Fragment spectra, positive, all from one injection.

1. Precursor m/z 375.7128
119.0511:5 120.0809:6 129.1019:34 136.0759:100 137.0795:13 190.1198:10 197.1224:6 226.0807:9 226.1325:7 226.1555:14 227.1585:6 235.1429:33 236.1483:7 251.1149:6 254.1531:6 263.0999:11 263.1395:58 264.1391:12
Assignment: Low-mass fragments fit 136.0759 C8H10NO+, 120.0809 C8H10N+. Elutes at 3.2 min.

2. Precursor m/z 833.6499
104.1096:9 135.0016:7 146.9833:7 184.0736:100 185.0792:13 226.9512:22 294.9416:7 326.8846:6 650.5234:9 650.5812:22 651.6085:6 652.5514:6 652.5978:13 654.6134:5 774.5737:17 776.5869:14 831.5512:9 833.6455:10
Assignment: Ion C49H90N2O6P+, likely [M+H]+ of C49H89N2O6P; structure open. Likely class: Sphingolipids. Elutes at 8.6 min.
Peak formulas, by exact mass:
- 146.9833 = C4H4O4P+
- 650.5234 = C39H73NO4P+ (loss of C10H17NO2)
- 651.6085 = C45H79O2+ (loss of C4H11N2O4P)
- 652.5978 = C44H78NO2+ (loss of C5H12NO4P)
- 654.6134 = C44H80NO2+ (loss of C5H10NO4P)
- 774.5737 = C46H81NO6P+ (loss of C3H9N)
- 776.5869 = C46H83NO6P+ (loss of C3H7N)
- 833.6455 = C49H90N2O6P+ (precursor)

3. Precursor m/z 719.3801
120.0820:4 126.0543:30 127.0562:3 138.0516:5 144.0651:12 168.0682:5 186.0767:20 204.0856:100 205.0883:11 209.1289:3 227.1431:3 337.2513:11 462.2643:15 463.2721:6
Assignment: Tentative composition C34H59N2O12S+. Elutes at 3.9 min.
Peak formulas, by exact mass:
- 126.0543 = C6H8NO2+
- 144.0651 = C6H10NO3+
- 168.0682 = C5H14NO3S+
- 186.0767 = C11H10N2O+•
- 204.0856 = C8H14NO5+
- 462.2643 = C26H40NO4S+
- 463.2721 = C23H43O7S+

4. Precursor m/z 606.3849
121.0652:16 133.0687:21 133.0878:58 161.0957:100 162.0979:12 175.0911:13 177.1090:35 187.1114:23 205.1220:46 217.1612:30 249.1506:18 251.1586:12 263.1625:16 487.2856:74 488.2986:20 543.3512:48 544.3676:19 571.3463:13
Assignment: Neutral losses: H2O + NH3 to 571.3463. Low-mass fragments fit 121.0652 C8H9O+. Elutes at 5.0 min.

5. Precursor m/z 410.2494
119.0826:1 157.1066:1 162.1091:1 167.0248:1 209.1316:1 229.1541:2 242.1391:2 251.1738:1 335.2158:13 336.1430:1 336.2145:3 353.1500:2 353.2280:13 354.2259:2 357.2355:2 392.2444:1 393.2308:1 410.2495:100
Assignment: Neutral losses: C2H5NO2 to 335.2158. Elutes at 4.5 min.

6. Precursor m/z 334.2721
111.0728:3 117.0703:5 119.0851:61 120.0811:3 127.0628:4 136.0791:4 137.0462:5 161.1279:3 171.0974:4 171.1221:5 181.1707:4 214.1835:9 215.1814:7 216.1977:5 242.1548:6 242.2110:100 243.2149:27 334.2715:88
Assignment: Tentative composition C21H36NO2+. Elutes at 4.5 min.
Peak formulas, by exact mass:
- 117.0703 = C9H9+
- 119.0851 = C9H11+
- 242.2110 = C14H28NO2+ (loss of C7H8)
- 334.2715 = C21H36NO2+ (precursor)

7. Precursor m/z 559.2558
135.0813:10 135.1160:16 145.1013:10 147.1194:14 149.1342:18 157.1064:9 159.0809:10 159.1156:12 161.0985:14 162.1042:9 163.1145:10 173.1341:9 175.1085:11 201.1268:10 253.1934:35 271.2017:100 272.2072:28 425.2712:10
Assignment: Low-mass fragments fit 159.1156 C12H15+, 145.1013 C11H13+, 135.1160 C10H15+. Elutes at 3.9 min.

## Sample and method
Source given for the study: animalia
Acquired on: maXis
Preparation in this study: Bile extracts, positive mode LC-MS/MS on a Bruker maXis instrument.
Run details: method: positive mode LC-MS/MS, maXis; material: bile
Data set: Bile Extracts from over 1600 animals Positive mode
